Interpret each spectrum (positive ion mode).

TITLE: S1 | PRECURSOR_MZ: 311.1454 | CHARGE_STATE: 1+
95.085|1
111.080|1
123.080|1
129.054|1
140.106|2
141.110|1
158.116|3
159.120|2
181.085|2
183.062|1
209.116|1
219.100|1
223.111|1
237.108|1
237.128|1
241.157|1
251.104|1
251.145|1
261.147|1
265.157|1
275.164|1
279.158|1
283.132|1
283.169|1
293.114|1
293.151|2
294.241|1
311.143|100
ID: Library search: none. Formula: undetermined. By mass alone: 158.116 C8H16NO2+, 140.106 C8H14NO+, 129.054 C6H9O3+, 123.080 C8H11O+, 111.080 C7H11O+, 95.085 C7H11+. Eluted at 7.8 min.

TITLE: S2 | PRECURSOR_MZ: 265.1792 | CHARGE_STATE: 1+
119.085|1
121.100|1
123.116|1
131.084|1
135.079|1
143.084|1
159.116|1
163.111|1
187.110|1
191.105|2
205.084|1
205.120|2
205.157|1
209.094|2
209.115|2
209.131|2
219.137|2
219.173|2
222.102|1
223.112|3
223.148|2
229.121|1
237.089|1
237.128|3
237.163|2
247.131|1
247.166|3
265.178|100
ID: Composition C16H25O3+; not identified further. Eluted at 8.3 min.

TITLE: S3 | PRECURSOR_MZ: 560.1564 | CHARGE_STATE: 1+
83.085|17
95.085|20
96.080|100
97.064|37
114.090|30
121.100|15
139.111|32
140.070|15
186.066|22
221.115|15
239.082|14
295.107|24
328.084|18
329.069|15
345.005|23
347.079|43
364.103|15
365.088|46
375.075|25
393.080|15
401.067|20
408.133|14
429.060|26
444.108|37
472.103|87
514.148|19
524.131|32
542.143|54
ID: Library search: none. Ranked ion formulas (unconfirmed): C27H30NO10S+ 0.87. Under C27H30NO10S+: main product ions: 542.143 C27H28NO9S+, 514.148 C26H28NO8S+, 472.103 C23H22NO8S+, 444.108 C22H22NO7S+, 429.060 C21H17O8S+, 401.067 C20H17O7S+, 393.080 C18H17O10+, 365.088 C14H21O9S+, 364.103 C14H22NO8S+, 345.005 C16H9O7S+, 328.084 C14H18NO6S+, 221.115 C13H17O3+, 140.070 C7H10NO2+, 139.111 C9H15O+, 121.100 C9H13+, 114.090 C6H12NO+, 97.064 C6H9O+, 96.080 C6H10N+, 95.085 C7H11+, 83.085 C6H11+. Neutral losses: H2O to 542.143. Eluted at 8.2 min.

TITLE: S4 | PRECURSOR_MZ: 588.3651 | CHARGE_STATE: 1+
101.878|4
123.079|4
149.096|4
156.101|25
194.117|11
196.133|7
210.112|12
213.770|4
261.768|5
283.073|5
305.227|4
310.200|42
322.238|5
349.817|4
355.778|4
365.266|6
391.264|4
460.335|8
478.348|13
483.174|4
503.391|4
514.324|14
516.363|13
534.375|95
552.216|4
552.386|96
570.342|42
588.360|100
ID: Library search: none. Formula: undetermined. Neutral losses: HCl to 552.386. By mass alone: 156.101 C8H14NO2+. Eluted at 8.1 min.

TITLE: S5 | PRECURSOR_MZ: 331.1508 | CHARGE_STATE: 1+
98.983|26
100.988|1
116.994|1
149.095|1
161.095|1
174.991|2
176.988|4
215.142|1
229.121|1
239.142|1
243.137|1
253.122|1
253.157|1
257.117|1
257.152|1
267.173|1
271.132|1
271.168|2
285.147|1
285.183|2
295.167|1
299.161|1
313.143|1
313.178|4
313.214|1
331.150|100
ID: C17H24NaO5+; most likely C17H24O5 as [M+Na]+. No structure assigned. Another ion of the same compound would help confirm this. Eluted at 8.1 min.

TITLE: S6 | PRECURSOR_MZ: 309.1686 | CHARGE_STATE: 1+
263.162|37 C16H23O3+
291.157|100 C17H23O4+
309.167|10 precursor
ID: C17H25O5+; most likely C17H24O5 as [M+H]+. No structure assigned. Eluted at 8.1 min.

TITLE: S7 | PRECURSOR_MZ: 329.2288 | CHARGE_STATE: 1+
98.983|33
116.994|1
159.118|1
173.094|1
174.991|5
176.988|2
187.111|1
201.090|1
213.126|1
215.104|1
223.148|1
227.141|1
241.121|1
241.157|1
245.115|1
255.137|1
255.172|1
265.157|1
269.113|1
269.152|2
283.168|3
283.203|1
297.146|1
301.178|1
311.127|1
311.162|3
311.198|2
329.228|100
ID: Composition C16H34NaO5+; not identified further. Another ion of the same compound would help confirm this. Eluted at 8.2 min.

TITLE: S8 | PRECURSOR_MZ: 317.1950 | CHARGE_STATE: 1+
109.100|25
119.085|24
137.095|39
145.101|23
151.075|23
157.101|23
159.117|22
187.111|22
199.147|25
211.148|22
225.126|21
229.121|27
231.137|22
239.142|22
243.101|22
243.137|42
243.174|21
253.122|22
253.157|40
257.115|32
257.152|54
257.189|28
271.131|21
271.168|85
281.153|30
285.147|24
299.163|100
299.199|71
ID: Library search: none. Formula: undetermined. By mass alone: 137.095 C9H13O+, 109.100 C8H13+. Eluted at 8.1 min.

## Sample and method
Source given for the study: environmental samples
MS platform: LTQ Orbitrap Elite
Study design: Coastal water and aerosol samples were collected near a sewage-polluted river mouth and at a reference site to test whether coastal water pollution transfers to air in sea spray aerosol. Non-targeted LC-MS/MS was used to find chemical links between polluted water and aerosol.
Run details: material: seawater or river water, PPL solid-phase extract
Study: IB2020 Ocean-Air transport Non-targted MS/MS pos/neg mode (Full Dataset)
